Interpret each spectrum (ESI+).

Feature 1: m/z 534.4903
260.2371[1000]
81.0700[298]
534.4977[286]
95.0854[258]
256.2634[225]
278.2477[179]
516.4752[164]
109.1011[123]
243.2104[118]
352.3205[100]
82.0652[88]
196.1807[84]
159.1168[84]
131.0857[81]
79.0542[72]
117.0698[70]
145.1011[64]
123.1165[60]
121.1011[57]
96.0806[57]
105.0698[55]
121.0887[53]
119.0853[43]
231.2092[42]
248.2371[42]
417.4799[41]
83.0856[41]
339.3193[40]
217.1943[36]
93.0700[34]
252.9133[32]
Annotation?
Tentatively the lipid Cer 34:3;O2 (C34H63NO3, [M+H]+). Confidence 0.63. RT 629 s.
Peak assignments: m/z 79.0542 C6H7+ | m/z 81.0700 C6H9+ | m/z 82.0652 C5H8N+ | m/z 83.0856 C6H11+ | m/z 95.0854 C7H11+ | m/z 96.0806 C6H10N+ | m/z 105.0698 C8H9+ | m/z 109.1011 C8H13+ | m/z 117.0698 C9H9+ | m/z 119.0853 C9H11+ | m/z 121.1011 C9H13+ | m/z 123.1165 C9H15+ | m/z 131.0857 C10H11+ | m/z 145.1011 C11H13+ | m/z 159.1168 C12H15+ | m/z 243.2104 C18H27+ | m/z 248.2371 C17H30N+ | m/z 256.2634 C16H34NO+ | m/z 260.2371 C18H30N+ | m/z 278.2477 C18H32NO+ | m/z 352.3205 C22H42NO2+

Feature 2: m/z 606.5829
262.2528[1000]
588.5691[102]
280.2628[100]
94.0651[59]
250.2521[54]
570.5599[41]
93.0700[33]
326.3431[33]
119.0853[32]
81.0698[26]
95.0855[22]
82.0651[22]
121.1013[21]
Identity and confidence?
Tentatively the lipid Cer 39:2;O2 (C39H75NO3, [M+H]+). Confidence 0.63. RT 634 s.
Peak assignments: m/z 94.0651 C6H8N+ | m/z 250.2521 C17H32N+ | m/z 262.2528 C18H32N+ | m/z 280.2628 C18H34NO+ | m/z 570.5599 C39H72NO+ (2 H2O lost) | m/z 588.5691 C39H74NO2+ (H2O lost)

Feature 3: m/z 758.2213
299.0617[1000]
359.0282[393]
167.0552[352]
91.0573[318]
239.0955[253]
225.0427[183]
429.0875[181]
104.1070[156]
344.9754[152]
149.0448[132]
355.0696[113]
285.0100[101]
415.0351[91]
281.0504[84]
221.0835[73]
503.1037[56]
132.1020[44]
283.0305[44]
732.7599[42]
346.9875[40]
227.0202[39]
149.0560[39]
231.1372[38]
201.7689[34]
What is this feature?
Likely siloxane background ion. Confidence 0.95. RT 636 s.

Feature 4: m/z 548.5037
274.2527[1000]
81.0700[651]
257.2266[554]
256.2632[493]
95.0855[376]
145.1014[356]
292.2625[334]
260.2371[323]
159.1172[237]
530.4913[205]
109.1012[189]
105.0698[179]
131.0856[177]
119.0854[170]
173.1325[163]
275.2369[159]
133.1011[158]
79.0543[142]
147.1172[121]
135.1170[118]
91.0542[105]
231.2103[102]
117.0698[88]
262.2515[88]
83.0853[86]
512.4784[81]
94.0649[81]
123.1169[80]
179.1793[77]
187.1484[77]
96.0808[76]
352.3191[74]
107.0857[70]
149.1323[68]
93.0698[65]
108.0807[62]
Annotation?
Tentatively the lipid Cer 35:3;O2 (C35H65NO3, [M+H]+). Confidence 0.83. RT 642 s.
Peak assignments: m/z 79.0543 C6H7+ | m/z 81.0700 C6H9+ | m/z 83.0853 C6H11+ | m/z 91.0542 C7H7+ | m/z 93.0698 C7H9+ | m/z 94.0649 C6H8N+ | m/z 95.0855 C7H11+ | m/z 96.0808 C6H10N+ | m/z 105.0698 C8H9+ | m/z 107.0857 C8H11+ | m/z 108.0807 C7H10N+ | m/z 109.1012 C8H13+ | m/z 117.0698 C9H9+ | m/z 119.0854 C9H11+ | m/z 123.1169 C9H15+ | m/z 131.0856 C10H11+ | m/z 133.1011 C10H13+ | m/z 135.1170 C10H15+ | m/z 145.1014 C11H13+ | m/z 147.1172 C11H15+ | m/z 149.1323 C11H17+ | m/z 159.1172 C12H15+ | m/z 173.1325 C13H17+ | m/z 179.1793 C13H23+ | m/z 187.1484 C14H19+ | m/z 231.2103 C17H27+ | m/z 256.2632 C16H34NO+ | m/z 257.2266 C19H29+ | m/z 260.2371 C18H30N+ | m/z 274.2527 C19H32N+ | m/z 275.2369 C19H31O+ | m/z 292.2625 C19H34NO+ | m/z 530.4913 C35H64NO2+ (H2O lost)

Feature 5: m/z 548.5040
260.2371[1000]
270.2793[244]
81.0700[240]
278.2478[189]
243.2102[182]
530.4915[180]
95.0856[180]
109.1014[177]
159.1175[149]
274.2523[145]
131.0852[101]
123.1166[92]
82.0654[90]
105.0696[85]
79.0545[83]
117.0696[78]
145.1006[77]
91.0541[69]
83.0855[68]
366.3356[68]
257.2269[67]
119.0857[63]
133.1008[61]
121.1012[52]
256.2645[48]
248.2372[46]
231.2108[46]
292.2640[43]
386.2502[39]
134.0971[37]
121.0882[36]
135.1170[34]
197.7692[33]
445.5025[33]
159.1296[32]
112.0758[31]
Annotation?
Tentatively the lipid Cer 35:3;O2 (C35H65NO3, [M+H]+). Confidence 0.66. RT 653 s.
Peak assignments: m/z 79.0545 C6H7+ | m/z 81.0700 C6H9+ | m/z 82.0654 C5H8N+ | m/z 83.0855 C6H11+ | m/z 91.0541 C7H7+ | m/z 95.0856 C7H11+ | m/z 105.0696 C8H9+ | m/z 109.1014 C8H13+ | m/z 117.0696 C9H9+ | m/z 119.0857 C9H11+ | m/z 121.1012 C9H13+ | m/z 123.1166 C9H15+ | m/z 131.0852 C10H11+ | m/z 133.1008 C10H13+ | m/z 145.1006 C11H13+ | m/z 159.1175 C12H15+ | m/z 231.2108 C17H27+ | m/z 243.2102 C18H27+ | m/z 248.2372 C17H30N+ | m/z 257.2269 C19H29+ | m/z 260.2371 C18H30N+ | m/z 270.2793 C17H36NO+ | m/z 274.2523 C19H32N+ | m/z 278.2478 C18H32NO+ | m/z 292.2640 C19H34NO+ | m/z 366.3356 C23H44NO2+ | m/z 530.4915 C35H64NO2+ (H2O lost)

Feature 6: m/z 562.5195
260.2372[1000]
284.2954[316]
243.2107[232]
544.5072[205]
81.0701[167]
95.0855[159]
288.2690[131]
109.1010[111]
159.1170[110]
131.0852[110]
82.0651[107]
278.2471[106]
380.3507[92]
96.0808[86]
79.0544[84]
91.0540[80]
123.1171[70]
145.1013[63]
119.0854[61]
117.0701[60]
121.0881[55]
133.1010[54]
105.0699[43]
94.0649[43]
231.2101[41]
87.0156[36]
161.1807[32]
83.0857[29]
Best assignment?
Tentatively the lipid Cer 36:3;O2 (C36H67NO3, [M+H]+). Confidence 0.72. RT 677 s.
Peak assignments: m/z 79.0544 C6H7+ | m/z 81.0701 C6H9+ | m/z 82.0651 C5H8N+ | m/z 91.0540 C7H7+ | m/z 94.0649 C6H8N+ | m/z 95.0855 C7H11+ | m/z 96.0808 C6H10N+ | m/z 105.0699 C8H9+ | m/z 109.1010 C8H13+ | m/z 117.0701 C9H9+ | m/z 119.0854 C9H11+ | m/z 123.1171 C9H15+ | m/z 131.0852 C10H11+ | m/z 133.1010 C10H13+ | m/z 145.1013 C11H13+ | m/z 159.1170 C12H15+ | m/z 231.2101 C17H27+ | m/z 243.2107 C18H27+ | m/z 260.2372 C18H30N+ | m/z 278.2471 C18H32NO+ | m/z 284.2954 C18H38NO+ | m/z 288.2690 C20H34N+ | m/z 380.3507 C24H46NO2+ | m/z 544.5072 C36H66NO2+ (H2O lost)

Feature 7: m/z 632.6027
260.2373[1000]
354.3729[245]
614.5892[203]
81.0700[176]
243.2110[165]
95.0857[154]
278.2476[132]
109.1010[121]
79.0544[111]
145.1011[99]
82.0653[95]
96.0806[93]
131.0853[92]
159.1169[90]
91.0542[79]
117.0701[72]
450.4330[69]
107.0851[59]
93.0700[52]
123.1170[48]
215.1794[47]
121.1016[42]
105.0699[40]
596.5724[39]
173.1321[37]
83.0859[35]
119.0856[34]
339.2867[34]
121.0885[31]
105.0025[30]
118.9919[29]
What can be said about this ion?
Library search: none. No formula scored well. Small ions: 159.1169 C12H15+, 145.1011 C11H13+, 131.0853 C10H11+, 117.0701 C9H9+, 109.1010 C8H13+, 107.0851 C8H11+, 96.0806 C6H10N+, 95.0857 C7H11+, 93.0700 C7H9+, 91.0542 C7H7+, 82.0653 C5H8N+, 81.0700 C6H9+, 79.0544 C6H7+. RT 679 s.

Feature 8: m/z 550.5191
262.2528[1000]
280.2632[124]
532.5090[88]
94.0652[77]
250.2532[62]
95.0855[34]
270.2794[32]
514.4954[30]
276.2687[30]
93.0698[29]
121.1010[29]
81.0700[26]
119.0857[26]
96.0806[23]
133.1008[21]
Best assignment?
Likely formula C35H67NO3 ([M+H]+, ion C35H68NO3+). Confidence 0.97. RT 681 s.
Peak assignments: m/z 94.0652 C6H8N+ | m/z 250.2532 C17H32N+ | m/z 262.2528 C18H32N+ | m/z 280.2632 C18H34NO+ | m/z 532.5090 C35H66NO2+ (H2O lost)

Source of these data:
Organism: Tunicata
Instrument: 6545 Q-TOF LC/MS
Study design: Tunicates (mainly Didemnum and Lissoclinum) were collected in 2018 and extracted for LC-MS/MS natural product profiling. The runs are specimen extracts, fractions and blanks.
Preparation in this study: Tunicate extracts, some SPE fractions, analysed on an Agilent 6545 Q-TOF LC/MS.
Material: tunicate
Method: Agilent 6545 Q-TOF LC/MS
Project: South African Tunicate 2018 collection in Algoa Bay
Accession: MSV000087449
